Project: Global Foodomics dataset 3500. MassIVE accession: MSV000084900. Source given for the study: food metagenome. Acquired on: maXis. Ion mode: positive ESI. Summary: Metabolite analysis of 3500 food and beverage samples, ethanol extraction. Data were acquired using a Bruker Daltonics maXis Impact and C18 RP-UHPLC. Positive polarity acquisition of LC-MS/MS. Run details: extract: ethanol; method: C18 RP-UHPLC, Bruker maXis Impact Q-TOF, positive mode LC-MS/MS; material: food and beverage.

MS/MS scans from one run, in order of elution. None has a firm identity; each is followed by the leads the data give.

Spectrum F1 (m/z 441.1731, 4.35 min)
#1 107.0847  35
#2 135.1160  35
#3 227.0526  36
#4 237.0274  31
#5 355.1718  231 "C16H28NaO7+ (loss of C3H2O3)"
#6 356.1746  43
#7 371.1365  48
#8 379.1725  30
#9 389.1478  202
#10 390.1525  53
#11 397.1832  968 "C18H30NaO8+ (loss of CO2)"
#12 398.1873  207
#13 399.1859  32
#14 441.1729  999 "C19H30NaO10+ (precursor)"
Annotation: Ion C19H30NaO10+, likely [M+Na]+ of C19H30O10; structure open.

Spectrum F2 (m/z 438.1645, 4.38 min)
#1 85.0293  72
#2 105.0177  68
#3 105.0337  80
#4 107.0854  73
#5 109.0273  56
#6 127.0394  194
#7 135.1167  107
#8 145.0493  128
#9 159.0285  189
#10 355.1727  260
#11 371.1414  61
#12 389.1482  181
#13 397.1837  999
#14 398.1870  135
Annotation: Low-mass fragments fit 135.1167 C10H15+, 127.0394 C6H7O3+, 107.0854 C8H11+, 105.0177 C3H5O4+. Formula: undetermined. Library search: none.

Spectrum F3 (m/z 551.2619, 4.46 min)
#1 46.9251  30
#2 127.0368  33
#3 145.0276  62 "C9H5O2+"
#4 145.0981  32
#5 163.0425  31
#6 177.0531  164
#7 178.0575  29
#8 207.0628  49 "C9H12NaO4+"
#9 287.1239  999 "C15H20NaO4+"
#10 288.1306  229
#11 289.1313  47
Annotation: Best ion formula, uncertain: C30H40NaO8+.

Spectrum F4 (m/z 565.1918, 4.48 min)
#1 85.0288  50 "C4H5O2+"
#2 129.0536  56 "C6H9O3+"
#3 145.0269  27
#4 153.0163  126
#5 177.0541  151 "C10H9O3+"
#6 178.0598  21
#7 195.0274  24
#8 257.0805  999 "C15H13O4+"
#9 258.0834  140
#10 259.0866  37
#11 299.0945  26
#12 349.1093  22
#13 565.1900  35 "C27H33O13+ (precursor)"
Annotation: [M+H]+ of C27H32O13; a weak lead is CC1OC(OCC2OC(Oc3cc(O)c4c(c3)OC(c3ccccc3)CC4=O)C(O)C(O)C2O)C(O)C(O)C1O or something close to it. Likely class: Flavonoids.
Chance of each structure for C27H32O13 [M+H]+: 0.24 CC1OC(OCC2OC(Oc3cc(O)c4c(c3)OC(c3ccccc3)CC4=O)C(O)C(O)C2O)C(O)C(O)C1O; 0.17 Pinocembrin 7-rhamnosylglucoside, CC1OC(OC2C(Oc3cc(O)c4c(c3)OC(c3ccccc3)CC4=O)OC(CO)C(O)C2O)C(O)C(O)C1O; 0.04 CC1OC(OC2C(O)C(CO)OC(Oc3cc(O)c4c(c3)OC(c3ccccc3)CC4=O)C2O)C(O)C(O)C1O; 0.55 other

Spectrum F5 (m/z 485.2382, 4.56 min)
#1 85.0278  50 "C4H5O2+"
#2 109.0281  46 "C6H5O2+"
#3 123.1182  49
#4 127.0391  109 "C6H7O3+"
#5 135.1152  53
#6 149.1339  44
#7 159.0295  56
#8 161.1323  54 "C12H17+"
#9 167.1079  52
#10 201.1649  64
#11 207.1752  43
#12 219.1745  130 "C15H23O+"
#13 237.1838  999 "C15H25O2+"
#14 238.1878  193
Annotation: Best ion formula, uncertain: C24H37O10+. This scan alone may not settle the call.

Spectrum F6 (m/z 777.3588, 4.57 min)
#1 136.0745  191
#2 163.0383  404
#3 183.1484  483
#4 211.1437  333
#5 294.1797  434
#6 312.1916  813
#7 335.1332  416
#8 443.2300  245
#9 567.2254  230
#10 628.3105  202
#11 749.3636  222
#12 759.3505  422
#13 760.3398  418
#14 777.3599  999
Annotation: Losses from the precursor: CO to 749.3636. Formula: undetermined. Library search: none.

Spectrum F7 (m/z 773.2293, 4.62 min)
#1 111.0434  27
#2 153.0180  29
#3 163.0387  999 "C9H7O3+"
#4 164.0416  92
#5 229.0858  34
#6 273.0753  45 "C15H13O5+"
#7 303.0861  146 "C16H15O6+"
#8 304.0889  27
#9 309.0965  571 "C15H17O7+"
#10 310.0998  99
Annotation: [M+H]+ of C37H40O18; a weak lead is COc1ccc(C2CC(=O)c3c(O)cc(OC4OC(COC5OC(C)C(O)C(O)C5O)C(O)C(OC(=O)C=Cc5ccc(O)c(O)c5)C4O)cc3O2)cc1O or something close to it.

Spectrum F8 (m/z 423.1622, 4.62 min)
#1 145.0279  121 "C9H5O2+"
#2 153.0165  341
#3 163.0386  999 "C9H7O3+"
#4 177.0550  224 "C10H9O3+"
#5 185.0107  97
#6 203.0226  98
#7 219.0163  84
#8 269.0342  88
#9 289.0562  303 "C11H13O9+ (loss of C8H15Na)"
#10 303.0809  298
#11 341.0359  164
#12 359.0450  207
#13 377.0550  354
#14 395.0664  229
Annotation: Ion C19H28NaO9+, likely [M+Na]+ of C19H28O9; structure open. This scan alone may not settle the call.
